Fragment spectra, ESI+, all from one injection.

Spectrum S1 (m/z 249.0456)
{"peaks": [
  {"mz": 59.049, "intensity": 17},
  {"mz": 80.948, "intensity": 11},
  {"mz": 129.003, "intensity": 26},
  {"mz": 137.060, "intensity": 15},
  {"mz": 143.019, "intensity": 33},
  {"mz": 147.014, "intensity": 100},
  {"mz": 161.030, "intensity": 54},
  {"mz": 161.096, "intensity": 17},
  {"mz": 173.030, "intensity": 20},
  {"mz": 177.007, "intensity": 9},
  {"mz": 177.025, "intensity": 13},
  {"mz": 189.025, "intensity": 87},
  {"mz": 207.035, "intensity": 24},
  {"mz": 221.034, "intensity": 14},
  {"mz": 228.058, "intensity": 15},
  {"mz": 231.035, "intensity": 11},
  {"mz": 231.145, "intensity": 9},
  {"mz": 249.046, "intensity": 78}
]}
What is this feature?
Losses from the precursor: H2O to 231.035, C2H2O to 207.035, C2H4O2 to 189.025. Formula candidates: C9H14ClN2O2S+, score 0.15; C8H14N2O3PS+, score 0.13. tR 2.4 min.

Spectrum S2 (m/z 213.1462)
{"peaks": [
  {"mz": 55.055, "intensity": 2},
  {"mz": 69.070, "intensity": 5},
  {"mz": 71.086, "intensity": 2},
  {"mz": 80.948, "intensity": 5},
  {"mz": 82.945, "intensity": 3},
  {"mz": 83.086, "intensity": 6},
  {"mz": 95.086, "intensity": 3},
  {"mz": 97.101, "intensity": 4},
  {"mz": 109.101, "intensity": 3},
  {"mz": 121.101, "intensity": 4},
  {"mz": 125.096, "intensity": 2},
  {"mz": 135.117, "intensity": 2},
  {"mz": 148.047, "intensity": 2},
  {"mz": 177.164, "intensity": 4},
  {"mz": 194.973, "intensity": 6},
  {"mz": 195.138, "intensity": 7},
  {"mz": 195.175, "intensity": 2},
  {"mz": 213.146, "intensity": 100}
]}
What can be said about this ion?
Composition C10H22NaO3+; not identified further. Another ion of the same compound would help confirm this. tR 2.3 min.

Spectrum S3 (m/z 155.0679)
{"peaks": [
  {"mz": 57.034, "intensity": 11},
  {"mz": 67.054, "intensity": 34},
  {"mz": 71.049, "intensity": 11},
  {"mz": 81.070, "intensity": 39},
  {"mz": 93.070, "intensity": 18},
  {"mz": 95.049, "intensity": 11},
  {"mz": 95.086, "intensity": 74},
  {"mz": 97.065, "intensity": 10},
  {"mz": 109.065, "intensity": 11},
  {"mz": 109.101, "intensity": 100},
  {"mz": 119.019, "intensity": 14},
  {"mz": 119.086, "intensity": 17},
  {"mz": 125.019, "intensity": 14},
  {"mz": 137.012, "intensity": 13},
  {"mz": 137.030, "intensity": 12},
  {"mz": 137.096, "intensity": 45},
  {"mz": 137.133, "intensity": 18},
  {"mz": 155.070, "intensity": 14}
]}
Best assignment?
Tentative composition C6H12NaO3+. Some main peaks are unassigned, so the spectrum may be mixed. tR 2.4 min.

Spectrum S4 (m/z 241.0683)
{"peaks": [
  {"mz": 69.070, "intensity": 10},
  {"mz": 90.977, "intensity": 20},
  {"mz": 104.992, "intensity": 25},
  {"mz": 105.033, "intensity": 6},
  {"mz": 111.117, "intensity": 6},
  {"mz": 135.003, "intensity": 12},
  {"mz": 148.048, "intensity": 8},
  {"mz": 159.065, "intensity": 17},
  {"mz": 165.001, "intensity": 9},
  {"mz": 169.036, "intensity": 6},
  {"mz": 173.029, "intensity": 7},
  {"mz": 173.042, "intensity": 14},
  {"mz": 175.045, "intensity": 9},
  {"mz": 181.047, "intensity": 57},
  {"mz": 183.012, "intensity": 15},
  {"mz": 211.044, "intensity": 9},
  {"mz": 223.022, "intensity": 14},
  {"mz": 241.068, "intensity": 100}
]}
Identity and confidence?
Tentative composition C9H14NaO6+. tR 2.3 min.

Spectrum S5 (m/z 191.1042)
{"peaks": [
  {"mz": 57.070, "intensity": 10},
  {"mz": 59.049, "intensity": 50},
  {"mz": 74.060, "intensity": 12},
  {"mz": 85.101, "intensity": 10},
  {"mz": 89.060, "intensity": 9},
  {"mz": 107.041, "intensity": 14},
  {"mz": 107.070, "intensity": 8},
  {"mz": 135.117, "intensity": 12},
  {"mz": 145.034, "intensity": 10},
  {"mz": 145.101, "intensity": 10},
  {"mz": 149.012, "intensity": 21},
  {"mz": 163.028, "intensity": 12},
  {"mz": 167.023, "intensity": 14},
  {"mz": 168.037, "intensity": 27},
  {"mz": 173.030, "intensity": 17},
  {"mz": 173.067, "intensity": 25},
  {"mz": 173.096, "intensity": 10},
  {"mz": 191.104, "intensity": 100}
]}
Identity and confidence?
Composition C10H16NaO2+; not identified further. This scan alone may not settle the call. tR 2.2 min.

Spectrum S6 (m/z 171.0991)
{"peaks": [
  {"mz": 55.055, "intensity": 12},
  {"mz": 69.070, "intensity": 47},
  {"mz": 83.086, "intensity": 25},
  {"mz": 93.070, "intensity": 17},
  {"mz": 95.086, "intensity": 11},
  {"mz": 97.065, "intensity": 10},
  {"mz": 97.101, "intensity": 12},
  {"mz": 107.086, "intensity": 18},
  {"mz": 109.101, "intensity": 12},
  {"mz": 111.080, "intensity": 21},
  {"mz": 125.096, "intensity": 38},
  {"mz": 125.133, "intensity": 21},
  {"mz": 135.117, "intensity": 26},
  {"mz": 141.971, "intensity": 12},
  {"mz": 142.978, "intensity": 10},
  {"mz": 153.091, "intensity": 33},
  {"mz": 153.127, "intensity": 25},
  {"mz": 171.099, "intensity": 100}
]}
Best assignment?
By mass alone: 97.065 C6H9O+. tR 2.2 min.

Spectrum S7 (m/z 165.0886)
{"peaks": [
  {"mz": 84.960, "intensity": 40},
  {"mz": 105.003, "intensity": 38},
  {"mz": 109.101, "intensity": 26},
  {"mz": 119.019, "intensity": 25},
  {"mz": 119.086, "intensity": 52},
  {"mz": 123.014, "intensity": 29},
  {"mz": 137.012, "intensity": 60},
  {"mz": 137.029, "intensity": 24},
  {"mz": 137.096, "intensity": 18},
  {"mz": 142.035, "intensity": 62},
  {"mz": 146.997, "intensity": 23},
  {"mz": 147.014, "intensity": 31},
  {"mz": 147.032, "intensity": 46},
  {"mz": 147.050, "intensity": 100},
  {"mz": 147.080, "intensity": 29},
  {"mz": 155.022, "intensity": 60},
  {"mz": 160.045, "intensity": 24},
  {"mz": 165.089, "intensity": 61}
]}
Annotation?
By mass alone: 109.101 C8H13+. tR 2.2 min.

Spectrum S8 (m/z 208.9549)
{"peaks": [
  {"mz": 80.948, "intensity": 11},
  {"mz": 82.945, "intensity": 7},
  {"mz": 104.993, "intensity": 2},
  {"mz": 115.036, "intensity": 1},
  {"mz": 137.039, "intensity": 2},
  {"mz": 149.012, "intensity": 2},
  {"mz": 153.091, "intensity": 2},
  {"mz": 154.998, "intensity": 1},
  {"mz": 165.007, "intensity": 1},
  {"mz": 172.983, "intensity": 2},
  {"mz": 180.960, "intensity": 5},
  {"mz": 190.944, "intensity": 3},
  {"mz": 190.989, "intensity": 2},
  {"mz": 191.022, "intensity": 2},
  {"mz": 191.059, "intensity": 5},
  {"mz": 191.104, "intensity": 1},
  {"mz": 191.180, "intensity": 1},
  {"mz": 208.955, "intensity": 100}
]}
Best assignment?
Losses from the precursor: H2O to 190.944, CO to 180.960. tR 2.4 min.

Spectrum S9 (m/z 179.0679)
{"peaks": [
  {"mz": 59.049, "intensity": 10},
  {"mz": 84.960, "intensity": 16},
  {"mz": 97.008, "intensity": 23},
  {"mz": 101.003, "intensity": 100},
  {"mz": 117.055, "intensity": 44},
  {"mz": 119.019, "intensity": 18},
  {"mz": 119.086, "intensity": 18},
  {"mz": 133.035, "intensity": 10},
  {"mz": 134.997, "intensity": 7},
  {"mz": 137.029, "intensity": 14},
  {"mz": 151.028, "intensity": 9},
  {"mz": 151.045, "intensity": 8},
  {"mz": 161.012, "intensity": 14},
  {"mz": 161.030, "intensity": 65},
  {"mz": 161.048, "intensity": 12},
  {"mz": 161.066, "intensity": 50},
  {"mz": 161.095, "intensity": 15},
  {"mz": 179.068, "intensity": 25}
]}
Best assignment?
By mass alone: 117.055 C5H9O3+, 59.049 C3H7O+. tR 2.4 min.

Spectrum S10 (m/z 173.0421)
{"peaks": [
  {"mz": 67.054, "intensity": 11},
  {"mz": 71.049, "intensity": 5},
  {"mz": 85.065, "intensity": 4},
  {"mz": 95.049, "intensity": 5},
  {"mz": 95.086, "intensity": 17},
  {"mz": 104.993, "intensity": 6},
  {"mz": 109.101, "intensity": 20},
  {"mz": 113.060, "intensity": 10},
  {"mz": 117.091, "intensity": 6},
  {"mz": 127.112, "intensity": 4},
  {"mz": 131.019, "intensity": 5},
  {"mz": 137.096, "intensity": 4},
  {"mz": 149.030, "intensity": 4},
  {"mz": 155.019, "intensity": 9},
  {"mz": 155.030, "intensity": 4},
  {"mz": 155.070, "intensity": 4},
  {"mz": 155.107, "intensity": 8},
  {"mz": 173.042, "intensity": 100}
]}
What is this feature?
By mass alone: 71.049 C4H7O+. tR 2.3 min.

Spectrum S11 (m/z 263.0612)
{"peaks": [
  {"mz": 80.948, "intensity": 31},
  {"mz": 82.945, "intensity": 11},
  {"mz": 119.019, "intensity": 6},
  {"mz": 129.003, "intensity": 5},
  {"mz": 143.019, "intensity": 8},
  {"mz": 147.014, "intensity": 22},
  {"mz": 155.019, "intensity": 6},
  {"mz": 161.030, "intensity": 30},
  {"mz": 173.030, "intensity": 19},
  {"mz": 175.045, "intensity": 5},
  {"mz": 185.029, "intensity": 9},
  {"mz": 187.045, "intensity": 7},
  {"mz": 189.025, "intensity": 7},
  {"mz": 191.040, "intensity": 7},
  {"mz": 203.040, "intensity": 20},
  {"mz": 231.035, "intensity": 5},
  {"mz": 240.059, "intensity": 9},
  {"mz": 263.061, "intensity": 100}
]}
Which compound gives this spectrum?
Losses from the precursor: CH4O to 231.035, C2H4O2 to 203.040. tR 2.4 min.

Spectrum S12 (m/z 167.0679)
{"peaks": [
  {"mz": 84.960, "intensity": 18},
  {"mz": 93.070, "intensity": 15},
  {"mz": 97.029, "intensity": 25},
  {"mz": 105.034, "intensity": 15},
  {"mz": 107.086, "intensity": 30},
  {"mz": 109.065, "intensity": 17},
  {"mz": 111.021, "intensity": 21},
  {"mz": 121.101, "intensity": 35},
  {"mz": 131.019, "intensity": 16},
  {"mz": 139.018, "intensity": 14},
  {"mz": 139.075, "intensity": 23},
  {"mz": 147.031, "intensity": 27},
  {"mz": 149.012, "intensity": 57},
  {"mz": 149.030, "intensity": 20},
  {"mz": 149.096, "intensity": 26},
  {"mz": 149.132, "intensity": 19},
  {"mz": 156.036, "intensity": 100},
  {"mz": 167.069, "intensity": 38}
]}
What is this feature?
By mass alone: 97.029 C5H5O2+. tR 2.3 min.

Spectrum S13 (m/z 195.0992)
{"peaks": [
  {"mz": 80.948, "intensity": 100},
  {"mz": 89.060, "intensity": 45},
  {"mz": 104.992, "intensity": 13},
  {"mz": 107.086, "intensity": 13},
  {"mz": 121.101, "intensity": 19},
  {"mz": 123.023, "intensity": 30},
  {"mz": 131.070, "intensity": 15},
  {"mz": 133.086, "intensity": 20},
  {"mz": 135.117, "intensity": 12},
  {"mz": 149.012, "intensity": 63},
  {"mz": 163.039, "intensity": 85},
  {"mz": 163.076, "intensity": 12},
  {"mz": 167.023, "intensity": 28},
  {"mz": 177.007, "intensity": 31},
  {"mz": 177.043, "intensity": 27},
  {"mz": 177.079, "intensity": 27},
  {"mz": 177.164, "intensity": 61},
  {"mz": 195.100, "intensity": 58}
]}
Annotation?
By mass alone: 133.086 C6H13O3+, 131.070 C6H11O3+, 89.060 C4H9O2+. Commonly read as 133.086 (polyethylene glycol unit), 89.060 (polyethylene glycol unit), though other structures fit. tR 2.4 min.

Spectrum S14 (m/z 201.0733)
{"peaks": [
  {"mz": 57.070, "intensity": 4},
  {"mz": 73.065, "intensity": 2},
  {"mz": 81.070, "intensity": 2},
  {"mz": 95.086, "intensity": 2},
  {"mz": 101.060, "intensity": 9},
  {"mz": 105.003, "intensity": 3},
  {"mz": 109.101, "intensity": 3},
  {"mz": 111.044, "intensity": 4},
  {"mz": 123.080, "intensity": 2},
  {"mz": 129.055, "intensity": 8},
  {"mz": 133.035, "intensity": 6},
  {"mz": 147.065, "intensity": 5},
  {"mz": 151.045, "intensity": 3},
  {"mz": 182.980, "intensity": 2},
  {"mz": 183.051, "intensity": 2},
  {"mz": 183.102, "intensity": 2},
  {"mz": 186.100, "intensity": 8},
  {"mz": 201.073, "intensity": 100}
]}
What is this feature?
Tentative composition C7H14NaO5+. Estimated probability 0.88. tR 2.2 min.
Annotated peaks: 201.073 C7H14NaO5+ precursor; 147.065 C6H11O4+ (CH3NaO lost); 129.055 C6H9O3+ (CH5NaO2 lost); 111.044 C6H7O2+ (CH7NaO3 lost); 101.060 C5H9O2+; 81.070 C6H9+; 73.065 C4H9O+; 57.070 C4H9+

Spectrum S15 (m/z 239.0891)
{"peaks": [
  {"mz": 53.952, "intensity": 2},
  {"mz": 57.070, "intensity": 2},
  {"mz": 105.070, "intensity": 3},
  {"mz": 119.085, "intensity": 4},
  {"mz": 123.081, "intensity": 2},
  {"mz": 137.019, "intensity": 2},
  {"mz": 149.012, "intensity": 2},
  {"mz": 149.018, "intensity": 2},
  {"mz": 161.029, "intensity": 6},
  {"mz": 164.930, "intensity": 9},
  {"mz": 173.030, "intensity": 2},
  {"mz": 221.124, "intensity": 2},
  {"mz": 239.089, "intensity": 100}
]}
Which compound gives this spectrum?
Tentative composition C10H16NaO5+. Another ion of the same compound would help confirm this. tR 2.3 min.

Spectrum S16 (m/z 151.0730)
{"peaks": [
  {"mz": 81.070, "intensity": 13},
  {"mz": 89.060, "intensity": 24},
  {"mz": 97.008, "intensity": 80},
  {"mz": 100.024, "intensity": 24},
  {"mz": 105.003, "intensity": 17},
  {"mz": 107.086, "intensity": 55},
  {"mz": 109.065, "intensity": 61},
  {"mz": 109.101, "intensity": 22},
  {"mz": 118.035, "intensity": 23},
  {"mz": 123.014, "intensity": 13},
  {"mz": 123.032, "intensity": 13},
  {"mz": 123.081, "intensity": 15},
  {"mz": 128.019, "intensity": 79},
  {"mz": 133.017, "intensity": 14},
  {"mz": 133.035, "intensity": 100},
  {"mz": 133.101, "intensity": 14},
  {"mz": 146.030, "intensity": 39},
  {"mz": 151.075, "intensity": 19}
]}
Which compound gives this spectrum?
By mass alone: 109.065 C7H9O+, 89.060 C4H9O2+, 81.070 C6H9+. Commonly read as 89.060 (polyethylene glycol unit), though other structures fit. tR 2.2 min.

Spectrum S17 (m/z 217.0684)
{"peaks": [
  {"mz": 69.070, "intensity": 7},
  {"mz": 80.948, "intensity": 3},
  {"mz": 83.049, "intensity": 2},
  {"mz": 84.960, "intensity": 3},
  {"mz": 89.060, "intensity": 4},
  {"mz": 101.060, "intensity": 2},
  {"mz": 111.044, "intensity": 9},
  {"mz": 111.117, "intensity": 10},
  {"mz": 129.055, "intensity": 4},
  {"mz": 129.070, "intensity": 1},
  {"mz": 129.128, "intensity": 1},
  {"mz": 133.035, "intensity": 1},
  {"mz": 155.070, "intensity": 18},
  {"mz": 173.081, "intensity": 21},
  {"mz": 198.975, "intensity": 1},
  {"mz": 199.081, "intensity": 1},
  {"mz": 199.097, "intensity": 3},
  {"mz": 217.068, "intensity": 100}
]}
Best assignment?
Tentative composition C7H14NaO6+. The call may need more than this one scan. tR 2.2 min.

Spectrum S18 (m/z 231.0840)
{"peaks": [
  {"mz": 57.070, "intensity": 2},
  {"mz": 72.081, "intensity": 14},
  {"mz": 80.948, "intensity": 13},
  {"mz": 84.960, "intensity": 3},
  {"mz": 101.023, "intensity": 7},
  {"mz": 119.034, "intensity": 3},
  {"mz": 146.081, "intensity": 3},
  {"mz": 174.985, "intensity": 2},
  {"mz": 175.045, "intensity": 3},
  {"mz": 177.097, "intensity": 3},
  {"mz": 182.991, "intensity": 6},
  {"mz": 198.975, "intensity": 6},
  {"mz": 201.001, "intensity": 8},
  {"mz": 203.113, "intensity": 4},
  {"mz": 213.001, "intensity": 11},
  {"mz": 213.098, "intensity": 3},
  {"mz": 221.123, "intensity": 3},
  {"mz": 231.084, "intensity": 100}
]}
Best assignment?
Tentative composition C8H16NaO6+. The call may need more than this one scan. tR 2.3 min.

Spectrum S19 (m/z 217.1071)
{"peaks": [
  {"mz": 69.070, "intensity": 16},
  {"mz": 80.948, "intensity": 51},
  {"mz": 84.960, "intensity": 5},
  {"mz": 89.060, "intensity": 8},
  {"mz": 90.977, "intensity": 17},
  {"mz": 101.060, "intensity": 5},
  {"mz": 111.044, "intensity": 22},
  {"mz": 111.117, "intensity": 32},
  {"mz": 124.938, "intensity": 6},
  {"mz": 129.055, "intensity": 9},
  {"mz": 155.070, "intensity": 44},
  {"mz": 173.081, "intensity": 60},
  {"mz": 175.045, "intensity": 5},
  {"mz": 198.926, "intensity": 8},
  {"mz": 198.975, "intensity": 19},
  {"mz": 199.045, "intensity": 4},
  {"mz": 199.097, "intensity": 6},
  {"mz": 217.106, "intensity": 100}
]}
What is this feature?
C10H17O5+; most likely C10H16O5 as [M+H]+. No structure assigned. Estimated probability 0.80. tR 2.3 min.
Annotated peaks: 217.106 C10H17O5+ precursor; 199.097 C10H15O4+ (H2O lost); 173.081 C8H13O4+ (C2H4O lost); 155.070 C8H11O3+ (C2H6O2 lost); 129.055 C6H9O3+ (C4H8O2 lost); 111.117 C8H15+; 111.044 C6H7O2+; 101.060 C5H9O2+; 89.060 C4H9O2+; 69.070 C5H9+
Chance of each structure: Lactone G (AA-DEG), O=C1CCCCC(=O)OCCOCCO1 as [M+H]+, p=47%; bis(2-hydroxyethyl) hexanedioate, O=C(CCCCC(=O)OCCO)OCCO as [M+H-H2O]+, p=8%; none of these, p=45%

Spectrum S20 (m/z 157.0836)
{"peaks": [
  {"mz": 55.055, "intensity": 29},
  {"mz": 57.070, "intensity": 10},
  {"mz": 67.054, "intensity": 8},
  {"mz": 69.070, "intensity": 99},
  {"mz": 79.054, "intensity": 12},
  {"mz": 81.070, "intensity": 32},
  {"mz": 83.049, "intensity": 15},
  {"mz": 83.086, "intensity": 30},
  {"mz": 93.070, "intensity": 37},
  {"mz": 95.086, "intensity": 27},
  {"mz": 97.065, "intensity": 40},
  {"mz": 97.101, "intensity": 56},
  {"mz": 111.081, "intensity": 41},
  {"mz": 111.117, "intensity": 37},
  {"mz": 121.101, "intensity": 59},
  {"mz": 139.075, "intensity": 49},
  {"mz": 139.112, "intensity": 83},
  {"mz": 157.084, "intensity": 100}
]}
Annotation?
C6H14NaO3+; most likely C6H14O3 as [M+Na]+. No structure assigned. tR 2.2 min.

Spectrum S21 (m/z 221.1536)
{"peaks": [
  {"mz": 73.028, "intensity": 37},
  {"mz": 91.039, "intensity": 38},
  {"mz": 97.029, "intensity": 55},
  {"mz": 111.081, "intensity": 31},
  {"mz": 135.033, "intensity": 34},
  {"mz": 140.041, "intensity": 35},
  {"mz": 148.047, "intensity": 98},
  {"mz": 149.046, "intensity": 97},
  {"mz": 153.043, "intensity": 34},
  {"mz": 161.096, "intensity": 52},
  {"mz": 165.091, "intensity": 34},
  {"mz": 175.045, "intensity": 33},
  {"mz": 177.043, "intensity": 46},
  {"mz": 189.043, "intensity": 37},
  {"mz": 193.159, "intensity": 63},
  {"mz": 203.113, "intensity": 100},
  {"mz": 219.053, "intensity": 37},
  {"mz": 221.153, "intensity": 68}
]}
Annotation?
C14H21O2+; most likely C14H20O2 as [M+H]+. No structure assigned. tR 2.4 min.

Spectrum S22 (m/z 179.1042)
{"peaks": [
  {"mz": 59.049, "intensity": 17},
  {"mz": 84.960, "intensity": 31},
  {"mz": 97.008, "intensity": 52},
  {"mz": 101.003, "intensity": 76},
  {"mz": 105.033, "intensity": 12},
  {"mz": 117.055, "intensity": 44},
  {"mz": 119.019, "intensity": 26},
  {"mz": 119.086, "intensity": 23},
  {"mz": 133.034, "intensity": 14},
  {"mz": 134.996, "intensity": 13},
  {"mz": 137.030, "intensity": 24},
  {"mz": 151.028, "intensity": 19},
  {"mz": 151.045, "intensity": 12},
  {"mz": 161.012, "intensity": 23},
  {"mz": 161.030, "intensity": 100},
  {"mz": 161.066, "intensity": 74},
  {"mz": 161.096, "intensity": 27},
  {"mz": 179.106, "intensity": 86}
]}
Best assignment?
Composition C9H16NaO2+; not identified further. Another ion of the same compound would help confirm this. tR 2.2 min.

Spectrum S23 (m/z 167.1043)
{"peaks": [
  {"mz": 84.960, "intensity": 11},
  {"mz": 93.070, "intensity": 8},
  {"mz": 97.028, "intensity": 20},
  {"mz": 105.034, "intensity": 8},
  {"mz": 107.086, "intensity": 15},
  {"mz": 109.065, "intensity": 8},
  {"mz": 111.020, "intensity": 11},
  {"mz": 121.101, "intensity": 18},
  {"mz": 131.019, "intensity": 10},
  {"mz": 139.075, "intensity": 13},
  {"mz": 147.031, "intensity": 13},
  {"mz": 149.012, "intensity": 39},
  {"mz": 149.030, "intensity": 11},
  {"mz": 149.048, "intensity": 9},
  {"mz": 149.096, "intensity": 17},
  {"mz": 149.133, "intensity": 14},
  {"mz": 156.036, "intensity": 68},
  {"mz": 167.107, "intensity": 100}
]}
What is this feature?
Composition C10H15O2+; not identified further. tR 2.3 min.

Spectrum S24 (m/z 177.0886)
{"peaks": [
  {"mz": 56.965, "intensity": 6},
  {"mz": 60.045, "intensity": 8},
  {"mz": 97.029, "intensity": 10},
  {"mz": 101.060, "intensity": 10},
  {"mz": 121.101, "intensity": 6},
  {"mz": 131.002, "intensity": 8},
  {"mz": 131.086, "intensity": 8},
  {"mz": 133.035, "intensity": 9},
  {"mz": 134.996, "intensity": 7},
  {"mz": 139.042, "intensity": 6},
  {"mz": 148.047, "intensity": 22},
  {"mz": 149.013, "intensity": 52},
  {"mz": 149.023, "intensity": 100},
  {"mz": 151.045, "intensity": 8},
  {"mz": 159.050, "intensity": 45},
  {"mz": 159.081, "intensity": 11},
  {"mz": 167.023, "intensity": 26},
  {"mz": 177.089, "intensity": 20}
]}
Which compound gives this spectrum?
Composition C9H14NaO2+; not identified further. Another ion of the same compound would help confirm this. Some main peaks are unassigned, so the spectrum may be mixed. tR 2.3 min.

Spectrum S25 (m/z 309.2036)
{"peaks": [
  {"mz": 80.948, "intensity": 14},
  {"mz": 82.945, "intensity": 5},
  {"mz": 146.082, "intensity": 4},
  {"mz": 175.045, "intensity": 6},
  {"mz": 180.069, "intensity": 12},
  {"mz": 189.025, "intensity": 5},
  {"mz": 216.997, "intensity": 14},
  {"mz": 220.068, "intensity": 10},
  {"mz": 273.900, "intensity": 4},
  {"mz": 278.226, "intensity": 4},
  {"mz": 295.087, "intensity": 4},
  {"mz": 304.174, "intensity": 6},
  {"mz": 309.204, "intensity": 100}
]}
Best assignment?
Composition C16H30NaO4+; not identified further. Another ion of the same compound would help confirm this. tR 2.4 min.

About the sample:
Listed for the study as a whole: Synechococcus, environmental samples
MS platform: Q Exactive HF
Study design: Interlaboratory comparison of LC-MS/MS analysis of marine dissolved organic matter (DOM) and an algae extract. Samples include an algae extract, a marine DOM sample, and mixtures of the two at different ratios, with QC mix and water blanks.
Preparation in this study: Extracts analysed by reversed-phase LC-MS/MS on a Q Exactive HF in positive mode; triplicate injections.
Method: positive mode LC-MS/MS, Q Exactive HF
Project: DOM Interlab-LCMS 2021 - Lab24
